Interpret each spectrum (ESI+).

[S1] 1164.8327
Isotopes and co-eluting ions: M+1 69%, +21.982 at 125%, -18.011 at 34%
104.107 2
252.268 3
264.268 34 C18H34N+
280.299 9
282.278 4
292.299 100 C20H38N+
310.310 13 C20H40NO+
368.389 3
630.653 5
642.653 19
644.672 3
660.664 62 C44H86NO2+
822.718 4 C50H96NO7+
984.771 7 C56H106NO12+
1146.824 8 C62H116NO17+ (loss of H2O)
Annotation: C62H118NO18+; most likely C62H117NO18 as [M+H]+. No structure assigned. Likely class: Sphingolipids. Estimated probability 0.94. Elutes at 863 s. CE 25.
Chance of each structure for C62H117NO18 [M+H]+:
  CCCCCCCCCCCCCCCC=CC(O)C(COC1OC(CO)C(OC2OC(CO)C(OC3OC(CO)C(O)C(O)C3O)C(O)C2O)C(O)C1O)NC(=O)CCCCCCCCCCCCCCCCCCCCCCC (0.16)
  iGb3Cer d18:1/26:0, CCCCCCCCCCCCCC=CC(O)C(COC1OC(CO)C(OC2OC(CO)C(O)C(OC3OC(CO)C(O)C(O)C3O)C2O)C(O)C1O)NC(=O)CCCCCCCCCCCCCCCCCCCCCCCCC (0.06)
  CCCCCCCCCCCCCCCC=CC(O)C(COC1OC(CO)C(OC2OC(CO)C(O)C(OC3OC(CO)C(O)C(O)C3O)C2O)C(O)C1O)NC(=O)CCCCCCCCCCCCCCCCCCCCCCC (in silico) (0.04)
  not listed (0.74)

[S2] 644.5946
264.268 9 C18H34N+
266.284 11 C18H36N+
278.283 100 C19H36N+
296.294 16 C19H38NO+
614.621 2
626.622 5
644.594 72 C40H79NNaO3+ (precursor)
Annotation: Tentatively the lipid Cer 40:1;O2 (C40H79NO3, [M+Na]+). Another ion of the same compound would help confirm this. Estimated probability 0.51. The spectrum may be mixed. Elutes at 862 s. CE 25.

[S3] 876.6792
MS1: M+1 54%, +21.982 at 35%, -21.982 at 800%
81.070 4
83.086 3
85.101 3
86.097 23 C5H12N+
95.086 5 C7H11+
97.101 3
109.101 3
121.101 2
123.117 2
146.981 57 C2H5NaO4P+
164.008 3
184.073 30
185.076 3
279.268 3
305.283 2
577.517 14 C35H70NaO4+
603.533 6 C37H72NaO4+
625.513 2
671.632 11
691.647 7
693.614 24
735.622 4
808.589 3
817.606 100
876.678 83 C50H96NNaO7P+ (precursor)
Annotation: Ion formula probably C50H96NNaO7P+. Likely class: Glycerophospholipids. Estimated probability 0.78. Elutes at 858 s. CE 25.

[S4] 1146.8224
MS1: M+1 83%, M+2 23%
85.029 3
91.039 2
145.049 3
252.268 4 C17H34N+
264.268 47 C18H34N+
280.299 10 C19H38N+
282.279 5 C18H36NO+
292.299 100 C20H38N+
310.310 10 C20H40NO+
368.388 2
630.652 4
642.653 22 C44H84NO+
644.669 11 C44H86NO+
660.664 31 C44H86NO2+
822.715 4
984.769 5
1146.822 30 C62H116NO17+ (precursor)
Annotation: Ion formula probably C62H116NO17+. Another ion of the same compound would help confirm this. Estimated probability 0.88. Elutes at 863 s. CE 25.

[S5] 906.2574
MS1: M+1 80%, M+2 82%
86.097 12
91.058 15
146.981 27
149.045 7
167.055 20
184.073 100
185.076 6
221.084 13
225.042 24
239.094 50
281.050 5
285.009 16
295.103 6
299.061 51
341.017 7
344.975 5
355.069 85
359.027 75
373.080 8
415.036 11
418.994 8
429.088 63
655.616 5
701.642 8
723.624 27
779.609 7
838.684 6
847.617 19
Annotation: Likely siloxane background ion. Estimated probability 0.95. Elutes at 858 s. CE 25.

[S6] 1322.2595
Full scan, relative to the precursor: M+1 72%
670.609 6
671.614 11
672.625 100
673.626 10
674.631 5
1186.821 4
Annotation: Ion formula probably C84H166N2NaO6+. Much of the strong signal is not assigned to this ion. Elutes at 866 s. CE 25.

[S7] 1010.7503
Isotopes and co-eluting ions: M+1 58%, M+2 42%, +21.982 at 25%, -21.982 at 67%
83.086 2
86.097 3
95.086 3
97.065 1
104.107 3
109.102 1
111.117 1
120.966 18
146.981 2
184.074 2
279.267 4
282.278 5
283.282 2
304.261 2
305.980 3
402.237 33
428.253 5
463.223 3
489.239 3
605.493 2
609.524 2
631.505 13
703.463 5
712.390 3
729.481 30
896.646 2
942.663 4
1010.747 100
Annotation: By mass alone: 104.107 C5H14NO+, 95.086 C7H11+, 86.097 C5H12N+, 83.086 C6H11+. No formula scored well. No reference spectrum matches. Elutes at 862 s. CE 25.

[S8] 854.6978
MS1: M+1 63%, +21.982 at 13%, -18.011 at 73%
86.097 4
184.073 100 C5H15NO4P+
854.696 8 C50H97NO7P+ (precursor)
Annotation: C50H97NO7P+; most likely C50H96NO7P as [M+H]+. No structure assigned. Likely class: Glycerophospholipids. Estimated probability 0.85. Elutes at 857 s. CE 25.

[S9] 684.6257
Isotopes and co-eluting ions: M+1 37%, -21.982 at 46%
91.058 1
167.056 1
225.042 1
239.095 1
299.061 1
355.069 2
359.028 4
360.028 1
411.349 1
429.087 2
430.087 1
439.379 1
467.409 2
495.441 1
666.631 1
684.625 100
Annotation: Likely siloxane background ion. Estimated probability 0.95. Elutes at 862 s. CE 25.

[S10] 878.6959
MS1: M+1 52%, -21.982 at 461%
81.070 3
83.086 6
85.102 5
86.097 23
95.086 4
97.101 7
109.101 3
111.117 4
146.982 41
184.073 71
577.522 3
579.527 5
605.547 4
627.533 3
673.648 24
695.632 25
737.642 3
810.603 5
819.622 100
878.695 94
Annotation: By mass alone: 97.101 C7H13+, 86.097 C5H12N+, 85.102 C6H13+, 83.086 C6H11+. No formula scored well. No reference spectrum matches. Elutes at 866 s. CE 25.

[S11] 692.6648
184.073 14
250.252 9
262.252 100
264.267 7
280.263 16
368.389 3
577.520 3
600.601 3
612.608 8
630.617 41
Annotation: Candidate ion formulas, none certain: C43H86N3O3+ (66% of fragment height). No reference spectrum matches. Elutes at 857 s. CE 25.

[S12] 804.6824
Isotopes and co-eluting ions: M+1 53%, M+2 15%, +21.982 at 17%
86.097 3
184.073 100 C5H15NO4P+
804.683 7 C46H95NO7P+ (precursor)
Annotation: C46H95NO7P+; most likely C46H94NO7P as [M+H]+. No structure assigned. Likely class: Glycerophospholipids. Estimated probability 0.89. Elutes at 867 s. CE 25.

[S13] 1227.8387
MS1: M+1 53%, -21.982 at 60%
104.107 1 C5H14NO+
568.187 1
1024.759 6 C62H104O11+•
1227.840 100 C64H120N2NaO18+ (precursor)
Annotation: Tentatively CCCCCCCCCCCCCC=CC(O)C(COC1OC(CO)C(OC2OC(CO)C(O)C(OC3OC(CO)C(O)C(O)C3NC(C)=O)C2O)C(O)C1O)NC(=O)CCCCCCCCCCCCCCCCCCCCCCCCC or a related isomer (C64H120N2O18, [M+Na]+). Likely class: Sphingolipids. Another ion of the same compound would help confirm this. Estimated probability 0.51. Elutes at 858 s. CE 25.

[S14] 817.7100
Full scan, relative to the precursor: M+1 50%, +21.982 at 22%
86.097 3
184.073 100 C5H15NO4P+
Annotation: C47H98N2O6P+; most likely C47H97N2O6P as [M+H]+. No structure assigned. Likely class: Sphingolipids. Estimated probability 0.89. Elutes at 857 s. CE 25.

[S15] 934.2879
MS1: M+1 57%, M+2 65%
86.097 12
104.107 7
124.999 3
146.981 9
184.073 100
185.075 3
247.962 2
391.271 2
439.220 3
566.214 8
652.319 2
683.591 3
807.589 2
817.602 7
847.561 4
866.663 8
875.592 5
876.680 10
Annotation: By mass alone: 104.107 C5H14NO+, 86.097 C5H12N+. No formula scored well. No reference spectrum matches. Elutes at 860 s. CE 25.

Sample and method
Organism or sample type: Homo sapiens
Instrument: ABI Sciex 6600 TripleTOF
Material: Cultured cells
Strain: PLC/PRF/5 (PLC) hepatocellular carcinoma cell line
Genotype: wild type
Sample: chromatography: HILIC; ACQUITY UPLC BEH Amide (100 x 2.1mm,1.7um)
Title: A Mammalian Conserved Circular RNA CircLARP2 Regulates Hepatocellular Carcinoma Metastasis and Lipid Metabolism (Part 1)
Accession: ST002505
